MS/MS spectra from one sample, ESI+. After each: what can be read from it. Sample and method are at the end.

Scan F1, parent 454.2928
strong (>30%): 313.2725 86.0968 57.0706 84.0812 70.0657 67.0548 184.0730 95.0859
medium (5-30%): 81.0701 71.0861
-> Ion formula C21H45NO7P+; adduct and structure open. Eluted at 5.8 min.
Annotated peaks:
  57.0706: C4H9+
  67.0548: C5H7+
  70.0657: C4H8N+
  71.0861: C5H11+
  81.0701: C6H9+
  84.0812: C5H10N+
  86.0968: C5H12N+
  95.0859: C7H11+
  184.0730: C5H15NO4P+

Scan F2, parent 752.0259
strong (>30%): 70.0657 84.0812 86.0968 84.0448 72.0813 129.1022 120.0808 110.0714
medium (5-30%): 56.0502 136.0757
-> Small ions: 120.0808 C8H10N+, 110.0714 C5H8N3+, 86.0968 C5H12N+, 84.0812 C5H10N+, 84.0448 C4H6NO+, 72.0813 C4H10N+, 70.0657 C4H8N+, 56.0502 C3H6N+. Possible markers: 120.0808 (phenylalanine immonium), 110.0714 (histidine immonium), 86.0968 (leucine or isoleucine immonium). Eluted at 2.5 min.

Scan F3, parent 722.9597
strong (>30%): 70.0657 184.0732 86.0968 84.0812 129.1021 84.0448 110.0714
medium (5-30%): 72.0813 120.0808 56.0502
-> Small ions: 120.0808 C8H10N+, 110.0714 C5H8N3+, 86.0968 C5H12N+, 84.0812 C5H10N+, 84.0448 C4H6NO+, 72.0813 C4H10N+, 70.0657 C4H8N+, 56.0502 C3H6N+. Possible markers: 120.0808 (phenylalanine immonium), 110.0714 (histidine immonium), 84.0812 (lysine or pipecolate immonium). Eluted at 5.8 min.

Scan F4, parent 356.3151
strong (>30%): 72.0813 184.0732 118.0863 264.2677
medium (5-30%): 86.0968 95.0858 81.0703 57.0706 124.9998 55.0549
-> Small ions: 118.0863 C5H12NO2+, 95.0858 C7H11+, 86.0968 C5H12N+, 81.0703 C6H9+, 72.0813 C4H10N+, 57.0706 C4H9+, 55.0549 C4H7+. Eluted at 3.3 min.

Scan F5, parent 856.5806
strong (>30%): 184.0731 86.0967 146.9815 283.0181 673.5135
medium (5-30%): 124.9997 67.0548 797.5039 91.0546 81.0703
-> Ion formula probably C48H84NNaO8P+. A better scan would help confirm this. Eluted at 5.6 min.
Annotated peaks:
  67.0548: C5H7+
  81.0703: C6H9+
  86.0967: C5H12N+
  91.0546: C7H7+
  146.9815: C2H5NaO4P+

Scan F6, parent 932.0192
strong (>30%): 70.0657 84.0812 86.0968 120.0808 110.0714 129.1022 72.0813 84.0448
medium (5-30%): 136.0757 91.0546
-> Small ions: 120.0808 C8H10N+, 110.0714 C5H8N3+, 91.0546 C7H7+, 86.0968 C5H12N+, 84.0812 C5H10N+, 84.0448 C4H6NO+, 72.0813 C4H10N+, 70.0657 C4H8N+. Possible markers: 120.0808 (phenylalanine immonium), 110.0714 (histidine immonium), 86.0968 (leucine or isoleucine immonium). Eluted at 2.5 min.

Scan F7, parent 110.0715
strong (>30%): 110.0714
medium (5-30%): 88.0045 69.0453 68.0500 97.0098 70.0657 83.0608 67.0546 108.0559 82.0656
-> Ion formula C5H8N3+; adduct and structure open. Eluted at 5.3 min.
Annotated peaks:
  68.0500: C4H6N+ (CH2N2 lost)
  69.0453: C3H5N2+ (C2H3N lost)
  70.0657: C4H8N+ (CN2 lost)
  83.0608: C4H7N2+ (HCN lost)
  110.0714: C5H8N3+ (precursor)

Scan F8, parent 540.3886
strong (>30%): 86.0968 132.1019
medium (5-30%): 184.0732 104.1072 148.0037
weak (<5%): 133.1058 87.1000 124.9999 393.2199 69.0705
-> Ranked ion formulas (unconfirmed): C30H54NO7+ (72% of fragment height). If right, neutral C30H53NO7, [M+H]+. Under C30H54NO7+: main product ions: 132.1019 C6H14NO2+, 104.1072 C5H14NO+, 86.0968 C5H12N+. Eluted at 2.7 min.

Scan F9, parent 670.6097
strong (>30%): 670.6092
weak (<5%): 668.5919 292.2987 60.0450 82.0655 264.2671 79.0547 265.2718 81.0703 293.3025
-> Ion formula C42H81NNaO3+; adduct and structure open. Likely class: Sphingolipids. Another ion of the same compound would help confirm this. Eluted at 5.2 min.
Annotated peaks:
  60.0450: C2H6NO+
  79.0547: C6H7+
  81.0703: C6H9+
  82.0655: C5H8N+
  264.2671: C16H35NNa+
  292.2987: C18H39NNa+
  670.6092: C42H81NNaO3+ (precursor)

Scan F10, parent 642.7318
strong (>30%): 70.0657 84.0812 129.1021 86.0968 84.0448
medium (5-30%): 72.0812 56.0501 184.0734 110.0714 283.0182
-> Small ions: 110.0714 C5H8N3+, 86.0968 C5H12N+, 84.0812 C5H10N+, 84.0448 C4H6NO+, 72.0812 C4H10N+, 70.0657 C4H8N+, 56.0501 C3H6N+. Possible markers: 84.0812 (lysine or pipecolate immonium), 84.0448 (glutamate or glutamine fragment), 70.0657 (proline immonium). Eluted at 5.8 min.

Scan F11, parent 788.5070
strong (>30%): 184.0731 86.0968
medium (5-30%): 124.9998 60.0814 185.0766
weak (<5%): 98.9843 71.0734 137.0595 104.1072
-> Small ions: 86.0968 C5H12N+, 60.0814 C3H10N+. Eluted at 3.3 min.

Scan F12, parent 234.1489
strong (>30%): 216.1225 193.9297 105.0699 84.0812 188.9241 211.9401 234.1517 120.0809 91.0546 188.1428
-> Small ions: 120.0809 C8H10N+, 105.0699 C8H9+, 91.0546 C7H7+, 84.0812 C5H10N+. Possible markers: 120.0809 (phenylalanine immonium), 91.0546 (benzyl or tropylium), 84.0812 (lysine or pipecolate immonium). Eluted at 5.8 min.

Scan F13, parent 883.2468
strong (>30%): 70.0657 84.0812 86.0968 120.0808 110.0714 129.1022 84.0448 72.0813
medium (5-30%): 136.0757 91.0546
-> Small ions: 120.0808 C8H10N+, 110.0714 C5H8N3+, 91.0546 C7H7+, 86.0968 C5H12N+, 84.0812 C5H10N+, 84.0448 C4H6NO+, 72.0813 C4H10N+, 70.0657 C4H8N+. Possible markers: 120.0808 (phenylalanine immonium), 110.0714 (histidine immonium), 86.0968 (leucine or isoleucine immonium). Eluted at 2.6 min.

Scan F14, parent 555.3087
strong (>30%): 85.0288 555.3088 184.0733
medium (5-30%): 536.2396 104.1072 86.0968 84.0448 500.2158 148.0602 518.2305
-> Small ions: 104.1072 C5H14NO+, 86.0968 C5H12N+, 85.0288 C4H5O2+, 84.0448 C4H6NO+. Possible markers: 104.1072 (choline), 84.0448 (glutamate or glutamine fragment). Eluted at 2.7 min.

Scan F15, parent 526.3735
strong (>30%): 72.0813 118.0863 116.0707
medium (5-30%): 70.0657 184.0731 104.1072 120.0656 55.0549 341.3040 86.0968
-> Ranked ion formulas (unconfirmed): C29H52NO7+ (80% of fragment height). If right, neutral C29H51NO7, [M+H]+. Under C29H52NO7+: assigned ions: 341.3040 C21H41O3+, 120.0656 C4H10NO3+, 118.0863 C5H12NO2+, 116.0707 C5H10NO2+, 104.1072 C5H14NO+, 86.0968 C5H12N+, 72.0813 C4H10N+, 70.0657 C4H8N+, 55.0549 C4H7+. Eluted at 2.7 min.

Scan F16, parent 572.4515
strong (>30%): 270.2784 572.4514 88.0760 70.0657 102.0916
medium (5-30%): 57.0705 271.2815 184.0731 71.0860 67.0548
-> Ranked ion formulas (unconfirmed): C32H62NO7+ (86% of fragment height). Under C32H62NO7+: assigned ions: 270.2784 C17H36NO+, 102.0916 C5H12NO+, 88.0760 C4H10NO+, 71.0860 C5H11+, 70.0657 C4H8N+, 67.0548 C5H7+, 57.0705 C4H9+. Eluted at 3.5 min.

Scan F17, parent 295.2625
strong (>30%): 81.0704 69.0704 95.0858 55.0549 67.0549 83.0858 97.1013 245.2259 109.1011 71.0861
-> Tentatively the lipid FA 18:1;O methyl ester (C19H36O3, [M+H-H2O]+). Eluted at 5.0 min.
Annotated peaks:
  55.0549: C4H7+
  67.0549: C5H7+
  69.0704: C5H9+
  71.0861: C5H11+
  81.0704: C6H9+
  83.0858: C6H11+
  95.0858: C7H11+
  97.1013: C7H13+
  109.1011: C8H13+
  245.2259: C18H29+ (CH6O2 lost)

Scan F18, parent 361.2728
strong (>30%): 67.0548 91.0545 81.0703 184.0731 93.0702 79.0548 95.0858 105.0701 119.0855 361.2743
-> Small ions: 119.0855 C9H11+, 105.0701 C8H9+, 95.0858 C7H11+, 93.0702 C7H9+, 91.0545 C7H7+, 81.0703 C6H9+, 79.0548 C6H7+, 67.0548 C5H7+. Possible markers: 91.0545 (benzyl or tropylium). Eluted at 3.5 min.

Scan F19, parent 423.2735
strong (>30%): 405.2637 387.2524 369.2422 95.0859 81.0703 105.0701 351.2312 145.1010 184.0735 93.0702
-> Losses from the precursor: H2O to 405.2637, 2 H2O to 387.2524, 3 H2O to 369.2422. Small ions: 145.1010 C11H13+, 105.0701 C8H9+, 95.0859 C7H11+, 93.0702 C7H9+, 81.0703 C6H9+. Eluted at 2.6 min.

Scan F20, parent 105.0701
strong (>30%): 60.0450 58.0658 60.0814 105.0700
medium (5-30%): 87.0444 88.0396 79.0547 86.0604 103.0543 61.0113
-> Ion formula probably C8H9+. A better scan would help confirm this. Eluted at 2.7 min.

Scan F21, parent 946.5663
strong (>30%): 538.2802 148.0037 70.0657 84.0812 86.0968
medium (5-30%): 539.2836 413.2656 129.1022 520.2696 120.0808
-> Small ions: 120.0808 C8H10N+, 86.0968 C5H12N+, 84.0812 C5H10N+, 70.0657 C4H8N+. Possible markers: 120.0808 (phenylalanine immonium), 86.0968 (leucine or isoleucine immonium), 84.0812 (lysine or pipecolate immonium). Eluted at 2.7 min.

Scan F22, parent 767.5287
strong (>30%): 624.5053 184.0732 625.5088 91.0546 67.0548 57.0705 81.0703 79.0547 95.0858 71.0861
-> Small ions: 95.0858 C7H11+, 91.0546 C7H7+, 81.0703 C6H9+, 79.0547 C6H7+, 71.0861 C5H11+, 67.0548 C5H7+, 57.0705 C4H9+. Possible markers: 91.0546 (benzyl or tropylium). Eluted at 3.8 min.

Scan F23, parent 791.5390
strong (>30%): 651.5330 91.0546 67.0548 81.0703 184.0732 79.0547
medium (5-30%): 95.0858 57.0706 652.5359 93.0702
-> Ion formula C45H77NO8P+; adduct and structure open. The selected precursor is its M+1 isotope peak. Eluted at 4.1 min.

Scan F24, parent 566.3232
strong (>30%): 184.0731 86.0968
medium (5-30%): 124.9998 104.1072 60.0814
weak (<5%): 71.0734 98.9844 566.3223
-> Ion formula probably C28H50NNaO7P+. Likely class: Glycerophospholipids. Another ion of the same compound would help confirm this. Eluted at 2.8 min.
Annotated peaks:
  60.0814: C3H10N+
  86.0968: C5H12N+
  104.1072: C5H14NO+
  566.3223: C28H50NNaO7P+ (precursor)

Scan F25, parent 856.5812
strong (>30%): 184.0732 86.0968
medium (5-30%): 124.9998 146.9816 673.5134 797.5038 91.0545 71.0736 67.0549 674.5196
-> Ion formula probably C48H84NNaO8P+. A better scan would help confirm this. Eluted at 4.8 min.
Annotated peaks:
  67.0549: C5H7+
  86.0968: C5H12N+
  91.0545: C7H7+
  146.9816: C2H5NaO4P+

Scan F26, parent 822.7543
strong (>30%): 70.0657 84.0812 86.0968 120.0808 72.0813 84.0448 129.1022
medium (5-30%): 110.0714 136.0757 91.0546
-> Small ions: 120.0808 C8H10N+, 110.0714 C5H8N3+, 91.0546 C7H7+, 86.0968 C5H12N+, 84.0812 C5H10N+, 84.0448 C4H6NO+, 72.0813 C4H10N+, 70.0657 C4H8N+. Possible markers: 120.0808 (phenylalanine immonium), 110.0714 (histidine immonium), 86.0968 (leucine or isoleucine immonium). Eluted at 2.5 min.

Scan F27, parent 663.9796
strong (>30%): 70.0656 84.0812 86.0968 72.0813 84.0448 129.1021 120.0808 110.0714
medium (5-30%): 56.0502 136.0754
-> Small ions: 120.0808 C8H10N+, 110.0714 C5H8N3+, 86.0968 C5H12N+, 84.0812 C5H10N+, 84.0448 C4H6NO+, 72.0813 C4H10N+, 70.0656 C4H8N+, 56.0502 C3H6N+. Possible markers: 120.0808 (phenylalanine immonium), 110.0714 (histidine immonium), 84.0812 (lysine or pipecolate immonium). Eluted at 2.5 min.

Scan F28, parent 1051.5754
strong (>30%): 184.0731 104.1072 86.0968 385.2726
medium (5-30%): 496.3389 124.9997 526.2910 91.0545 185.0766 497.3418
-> Tentatively the lipid LPE 22:6 (C27H44NO7P, [2M+H]+). Another ion of the same compound would help confirm this. Eluted at 2.9 min.
Annotated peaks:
  86.0968: C5H12N+
  91.0545: C7H7+
  104.1072: C5H14NO+
  124.9997: C2H6O4P+
  184.0731: C5H15NO4P+

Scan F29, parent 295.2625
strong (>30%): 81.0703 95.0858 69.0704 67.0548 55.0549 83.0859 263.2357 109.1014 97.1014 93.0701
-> Tentatively the lipid FA 18:1;O methyl ester (C19H36O3, [M+H-H2O]+). Eluted at 5.6 min.
Annotated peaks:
  55.0549: C4H7+
  67.0548: C5H7+
  69.0704: C5H9+
  81.0703: C6H9+
  83.0859: C6H11+
  93.0701: C7H9+
  95.0858: C7H11+
  97.1014: C7H13+
  109.1014: C8H13+

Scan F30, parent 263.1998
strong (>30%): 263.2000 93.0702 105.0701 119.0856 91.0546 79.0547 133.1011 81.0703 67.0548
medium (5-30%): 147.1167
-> Tentatively the lipid FA 17:3;O (C17H28O3, [M+H-H2O]+). Eluted at 2.9 min.
Annotated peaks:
  67.0548: C5H7+
  79.0547: C6H7+
  81.0703: C6H9+
  91.0546: C7H7+
  93.0702: C7H9+
  105.0701: C8H9+
  119.0856: C9H11+
  133.1011: C10H13+
  147.1167: C11H15+
  263.2000: C17H27O2+ (precursor)

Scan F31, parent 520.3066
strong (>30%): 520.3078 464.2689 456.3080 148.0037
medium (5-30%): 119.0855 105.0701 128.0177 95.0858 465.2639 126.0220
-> Small ions: 119.0855 C9H11+, 105.0701 C8H9+, 95.0858 C7H11+. Eluted at 2.6 min.

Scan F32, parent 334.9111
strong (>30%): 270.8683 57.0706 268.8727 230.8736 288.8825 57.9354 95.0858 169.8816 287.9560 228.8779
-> Likely inorganic or metal-containing ion. Eluted at 5.7 min.

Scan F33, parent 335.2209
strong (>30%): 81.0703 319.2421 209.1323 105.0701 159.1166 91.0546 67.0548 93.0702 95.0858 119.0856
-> Small ions: 159.1166 C12H15+, 119.0856 C9H11+, 105.0701 C8H9+, 95.0858 C7H11+, 93.0702 C7H9+, 91.0546 C7H7+, 81.0703 C6H9+, 67.0548 C5H7+. Possible markers: 91.0546 (benzyl or tropylium). Eluted at 2.6 min.

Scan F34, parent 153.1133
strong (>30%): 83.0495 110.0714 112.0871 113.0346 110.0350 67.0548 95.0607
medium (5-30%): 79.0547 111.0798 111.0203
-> Ion formula C7H13N4+; adduct and structure open. Eluted at 5.4 min.
Annotated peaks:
  67.0548: C5H7+ (C2H6N4 lost)
  95.0607: C5H7N2+ (C2H6N2 lost)
  110.0714: C5H8N3+ (C2H5N lost)
  112.0871: C5H10N3+ (C2H3N lost)

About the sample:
Organism: Mus musculus
Mass spectrometer: Q Exactive Plus
Preparation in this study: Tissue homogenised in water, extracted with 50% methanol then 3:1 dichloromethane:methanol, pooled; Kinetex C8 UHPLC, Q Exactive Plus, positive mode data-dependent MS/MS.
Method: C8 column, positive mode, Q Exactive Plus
Time: 17 days after infection
Health: acute Chagas disease
Treatment: infected, carnitine
Material: liver
Strain: C3H/HeJ
Study: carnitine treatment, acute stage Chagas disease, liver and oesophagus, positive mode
